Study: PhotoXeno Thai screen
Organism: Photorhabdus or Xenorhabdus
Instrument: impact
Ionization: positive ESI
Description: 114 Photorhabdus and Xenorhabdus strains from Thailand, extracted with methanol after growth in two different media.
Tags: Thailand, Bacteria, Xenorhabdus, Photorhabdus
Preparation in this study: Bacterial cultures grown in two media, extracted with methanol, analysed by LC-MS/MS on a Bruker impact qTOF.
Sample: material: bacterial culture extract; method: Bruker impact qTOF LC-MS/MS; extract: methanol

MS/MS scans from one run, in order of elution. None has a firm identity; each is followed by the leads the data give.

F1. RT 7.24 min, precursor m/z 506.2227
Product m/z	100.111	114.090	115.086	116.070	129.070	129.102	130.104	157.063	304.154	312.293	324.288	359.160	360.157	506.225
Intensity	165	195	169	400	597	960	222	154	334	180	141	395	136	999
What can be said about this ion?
C26H33N3NaO6+; most likely C26H33N3O6 as [M+Na]+. No structure assigned. Another ion of the same compound would help confirm this.
Peak assignments: 100.111: C6H14N+; 114.090: C6H12NO+; 115.086: C5H11N2O+; 116.070: C5H10NO2+; 129.070: C10H9+; 304.154: C17H22NO4+; 506.225: C26H33N3NaO6+ precursor

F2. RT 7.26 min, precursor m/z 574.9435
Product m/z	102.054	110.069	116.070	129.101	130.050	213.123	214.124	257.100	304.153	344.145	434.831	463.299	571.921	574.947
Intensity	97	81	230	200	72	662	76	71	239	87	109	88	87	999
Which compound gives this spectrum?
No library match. Formula: undetermined. By mass alone: 116.070 C5H10NO2+, 102.054 C4H8NO2+.

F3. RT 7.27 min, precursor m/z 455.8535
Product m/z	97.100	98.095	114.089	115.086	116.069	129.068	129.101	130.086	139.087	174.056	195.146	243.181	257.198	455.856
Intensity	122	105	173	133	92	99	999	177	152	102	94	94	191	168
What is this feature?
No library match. Formula: undetermined. By mass alone: 116.069 C5H10NO2+, 115.086 C5H11N2O+, 98.095 C6H12N+, 97.100 C7H13+.

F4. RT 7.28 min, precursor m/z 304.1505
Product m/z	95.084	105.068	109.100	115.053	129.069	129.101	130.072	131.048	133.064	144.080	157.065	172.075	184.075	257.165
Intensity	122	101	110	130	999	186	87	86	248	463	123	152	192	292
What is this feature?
Best ion formula, uncertain: C17H22NO4+. This scan alone may not settle the call.
Peak assignments: 95.084: C7H11+; 105.068: C8H9+; 109.100: C8H13+; 115.053: C9H7+; 129.069: C10H9+; 131.048: C9H7O+; 133.064: C9H9O+; 144.080: C10H10N+; 157.065: C11H9O+; 172.075: C11H10NO+; 184.075: C12H10NO+

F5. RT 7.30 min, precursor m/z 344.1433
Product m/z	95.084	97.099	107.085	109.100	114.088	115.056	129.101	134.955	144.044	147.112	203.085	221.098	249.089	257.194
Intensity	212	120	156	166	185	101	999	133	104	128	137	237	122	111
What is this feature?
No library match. Formula: undetermined. By mass alone: 97.099 C7H13+.

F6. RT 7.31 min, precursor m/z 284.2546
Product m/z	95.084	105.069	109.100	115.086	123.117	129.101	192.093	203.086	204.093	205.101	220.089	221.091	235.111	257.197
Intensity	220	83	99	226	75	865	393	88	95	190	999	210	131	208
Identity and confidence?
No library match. Formula: undetermined.

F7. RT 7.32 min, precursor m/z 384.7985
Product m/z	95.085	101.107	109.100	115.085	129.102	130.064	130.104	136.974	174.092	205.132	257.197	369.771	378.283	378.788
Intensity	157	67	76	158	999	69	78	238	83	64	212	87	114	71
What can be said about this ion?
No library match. Formula: undetermined. By mass alone: 115.085 C5H11N2O+, 101.107 C5H13N2+.

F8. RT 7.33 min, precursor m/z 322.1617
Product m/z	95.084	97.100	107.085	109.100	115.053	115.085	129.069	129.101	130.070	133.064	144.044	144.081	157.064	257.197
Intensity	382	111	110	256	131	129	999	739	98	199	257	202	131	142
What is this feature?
Best ion formula, uncertain: C15H25NNaO5+. Another ion of the same compound would help confirm this.
Peak assignments: 97.100: C7H13+; 107.085: C8H11+; 109.100: C8H13+; 115.053: C9H7+; 129.069: C10H9+; 133.064: C9H9O+; 144.044: C9H6NO+; 144.081: C10H10N+; 157.064: C11H9O+

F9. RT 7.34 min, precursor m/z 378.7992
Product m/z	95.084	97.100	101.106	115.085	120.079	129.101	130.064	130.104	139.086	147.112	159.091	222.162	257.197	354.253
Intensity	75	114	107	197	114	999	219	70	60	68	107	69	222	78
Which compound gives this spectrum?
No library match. Formula: undetermined. By mass alone: 115.085 C5H11N2O+, 101.106 C5H13N2+, 97.100 C7H13+.

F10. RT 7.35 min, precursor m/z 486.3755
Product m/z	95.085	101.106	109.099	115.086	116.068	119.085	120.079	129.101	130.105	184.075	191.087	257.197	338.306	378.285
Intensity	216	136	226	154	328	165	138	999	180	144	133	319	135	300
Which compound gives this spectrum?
Best ion formula, uncertain: C27H52NO6+. This scan alone may not settle the call.

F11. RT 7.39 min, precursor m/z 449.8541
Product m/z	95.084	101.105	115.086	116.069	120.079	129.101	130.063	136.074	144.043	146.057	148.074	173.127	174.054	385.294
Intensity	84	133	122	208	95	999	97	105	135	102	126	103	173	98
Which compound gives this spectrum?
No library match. Formula: undetermined. By mass alone: 116.069 C5H10NO2+, 115.086 C5H11N2O+, 101.105 C5H13N2+.

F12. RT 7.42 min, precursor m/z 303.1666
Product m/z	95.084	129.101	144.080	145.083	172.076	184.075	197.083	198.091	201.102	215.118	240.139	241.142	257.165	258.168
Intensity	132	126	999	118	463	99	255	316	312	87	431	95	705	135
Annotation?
Best ion formula, uncertain: C17H23N2O3+.
Peak assignments: 95.084: C7H11+; 144.080: C10H10N+; 172.076: C11H10NO+; 184.075: C12H10NO+; 198.091: C13H12NO+; 201.102: C12H13N2O+; 215.118: C13H15N2O+ (C4H8O2 lost); 240.139: C16H18NO+ (CH5NO2 lost); 257.165: C16H21N2O+ (CH2O2 lost)

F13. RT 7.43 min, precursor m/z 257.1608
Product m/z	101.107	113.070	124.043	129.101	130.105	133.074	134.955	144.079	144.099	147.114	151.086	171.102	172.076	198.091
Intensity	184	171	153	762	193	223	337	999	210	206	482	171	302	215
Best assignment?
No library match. Formula candidates: C16H21N2O+, score 0.10. By mass alone: 101.107 C5H13N2+.

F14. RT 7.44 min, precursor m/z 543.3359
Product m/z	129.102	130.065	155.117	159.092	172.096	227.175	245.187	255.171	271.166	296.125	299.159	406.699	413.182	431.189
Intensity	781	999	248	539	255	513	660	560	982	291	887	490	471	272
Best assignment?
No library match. Formula: undetermined.

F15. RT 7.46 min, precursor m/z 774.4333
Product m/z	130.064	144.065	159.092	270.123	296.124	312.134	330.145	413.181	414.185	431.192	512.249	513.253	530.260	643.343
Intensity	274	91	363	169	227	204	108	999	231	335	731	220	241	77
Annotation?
C38H60N7O10+; most likely C38H59N7O10 as [M+H]+. No structure assigned.
Peak assignments: 130.064: C9H8N+; 144.065: C6H10NO3+; 159.092: C10H11N2+

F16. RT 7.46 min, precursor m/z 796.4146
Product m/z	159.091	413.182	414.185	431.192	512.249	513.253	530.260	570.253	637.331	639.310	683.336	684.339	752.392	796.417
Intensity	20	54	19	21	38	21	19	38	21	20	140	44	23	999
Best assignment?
C38H59N7NaO10+; most likely C38H59N7O10 as [M+Na]+. No structure assigned. Another ion of the same compound would help confirm this.
Peak assignments: 159.091: C10H11N2+; 796.417: C38H59N7NaO10+ precursor

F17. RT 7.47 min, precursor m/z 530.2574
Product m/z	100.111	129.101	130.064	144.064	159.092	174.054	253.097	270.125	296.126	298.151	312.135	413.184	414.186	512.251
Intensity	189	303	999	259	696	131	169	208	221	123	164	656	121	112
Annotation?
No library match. Formula: undetermined. Precursor loses H2O to 512.251. By mass alone: 100.111 C6H14N+.

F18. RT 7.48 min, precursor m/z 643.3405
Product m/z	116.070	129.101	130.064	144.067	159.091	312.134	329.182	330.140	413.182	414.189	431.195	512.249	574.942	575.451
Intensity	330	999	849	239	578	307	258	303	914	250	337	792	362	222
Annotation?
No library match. Formula: undetermined. By mass alone: 116.070 C5H10NO2+.

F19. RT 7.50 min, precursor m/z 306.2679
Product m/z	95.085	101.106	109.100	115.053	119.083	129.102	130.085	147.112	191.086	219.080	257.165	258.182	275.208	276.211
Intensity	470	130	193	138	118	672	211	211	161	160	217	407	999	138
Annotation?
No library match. Formula: undetermined. By mass alone: 101.106 C5H13N2+.

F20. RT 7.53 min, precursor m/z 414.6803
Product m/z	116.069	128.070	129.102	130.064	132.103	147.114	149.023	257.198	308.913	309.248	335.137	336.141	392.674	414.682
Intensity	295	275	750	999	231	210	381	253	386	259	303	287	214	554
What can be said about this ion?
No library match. Formula: undetermined. By mass alone: 132.103 C6H14NO2+, 116.069 C5H10NO2+.

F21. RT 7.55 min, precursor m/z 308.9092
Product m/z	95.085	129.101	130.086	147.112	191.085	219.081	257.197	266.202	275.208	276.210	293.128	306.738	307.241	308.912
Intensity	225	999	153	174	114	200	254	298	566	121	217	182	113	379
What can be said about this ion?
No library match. Formula: undetermined.

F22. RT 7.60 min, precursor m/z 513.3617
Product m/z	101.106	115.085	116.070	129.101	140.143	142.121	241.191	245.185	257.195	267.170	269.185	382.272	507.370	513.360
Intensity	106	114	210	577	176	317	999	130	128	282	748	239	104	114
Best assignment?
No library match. Formula candidates: C26H49N4O6+, score 0.09. By mass alone: 140.143 C9H18N+, 116.070 C5H10NO2+, 115.085 C5H11N2O+, 101.106 C5H13N2+.

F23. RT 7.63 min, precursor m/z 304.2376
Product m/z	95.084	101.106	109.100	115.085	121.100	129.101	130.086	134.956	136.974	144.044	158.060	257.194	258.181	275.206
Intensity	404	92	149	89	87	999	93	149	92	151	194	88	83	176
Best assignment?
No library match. Formula candidates: C18H30N3O+, score 0.13. By mass alone: 115.085 C5H11N2O+, 101.106 C5H13N2+.

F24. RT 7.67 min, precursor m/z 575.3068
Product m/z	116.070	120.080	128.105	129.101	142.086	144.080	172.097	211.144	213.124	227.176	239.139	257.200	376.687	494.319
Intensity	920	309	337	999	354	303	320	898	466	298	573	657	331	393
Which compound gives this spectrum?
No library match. Formula: undetermined. By mass alone: 116.070 C5H10NO2+.

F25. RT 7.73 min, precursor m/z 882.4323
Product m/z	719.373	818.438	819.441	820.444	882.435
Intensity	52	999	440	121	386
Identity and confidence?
C42H65N7NaO10S+; most likely C42H65N7O10S as [M+Na]+. No structure assigned. Another ion of the same compound would help confirm this.

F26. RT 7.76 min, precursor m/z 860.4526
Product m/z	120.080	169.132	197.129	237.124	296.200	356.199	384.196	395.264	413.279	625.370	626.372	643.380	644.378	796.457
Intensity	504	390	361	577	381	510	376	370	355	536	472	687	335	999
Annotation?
C42H66N7O10S+; most likely C42H65N7O10S as [M+H]+. No structure assigned.
Peak assignments: 120.080: C8H10N+; 169.132: C9H17N2O+

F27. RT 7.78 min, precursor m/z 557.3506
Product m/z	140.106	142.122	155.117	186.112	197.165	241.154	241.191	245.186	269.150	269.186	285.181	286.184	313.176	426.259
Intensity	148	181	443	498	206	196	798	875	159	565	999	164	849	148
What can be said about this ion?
C27H49N4O8+; most likely C27H48N4O8 as [M+H]+. No structure assigned.
Peak assignments: 140.106: C8H14NO+; 142.122: C8H16NO+; 155.117: C8H15N2O+; 186.112: C9H16NO3+; 197.165: C11H21N2O+; 313.176: C15H25N2O5+

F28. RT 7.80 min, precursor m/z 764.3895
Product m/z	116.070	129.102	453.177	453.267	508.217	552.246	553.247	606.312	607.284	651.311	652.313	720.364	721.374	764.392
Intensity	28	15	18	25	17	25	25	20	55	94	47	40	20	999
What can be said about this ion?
C37H55N7NaO9+; most likely C37H55N7O9 as [M+Na]+. No structure assigned.
Peak assignments: 116.070: C5H10NO2+; 764.392: C37H55N7NaO9+ precursor

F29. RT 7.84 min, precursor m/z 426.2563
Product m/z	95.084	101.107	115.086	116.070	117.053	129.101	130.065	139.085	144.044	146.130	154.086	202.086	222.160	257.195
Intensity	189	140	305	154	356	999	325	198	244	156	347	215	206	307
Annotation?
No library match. Formula candidates: C21H36N3O6+, score 0.13. By mass alone: 146.130 C6H16N3O+, 117.053 C5H9O3+, 116.070 C5H10NO2+, 115.086 C5H11N2O+, 101.107 C5H13N2+.
